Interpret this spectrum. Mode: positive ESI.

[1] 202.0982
- +++ (over 25%): 202.0982 [C11H12N3O+ (precursor)] 187.0748
- ++ (5 to 25%): 146.0619 [C9H8NO+ (loss of C2H4N2)] 186.0673 [C10H8N3O+ (loss of CH4)] 175.0862 [C10H11N2O+ (loss of HCN)] 188.0770 160.0655 200.0870
- + (up to 5%): 132.0793
What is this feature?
The ion is C11H12N3O+. This scan alone may not settle the call. Eluted at 2.7 min.

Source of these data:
Source given for the study: animalia
Mass spectrometer: maXis
Preparation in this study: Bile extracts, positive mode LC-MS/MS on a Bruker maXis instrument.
Method: positive mode LC-MS/MS, maXis
Material: bile
Study: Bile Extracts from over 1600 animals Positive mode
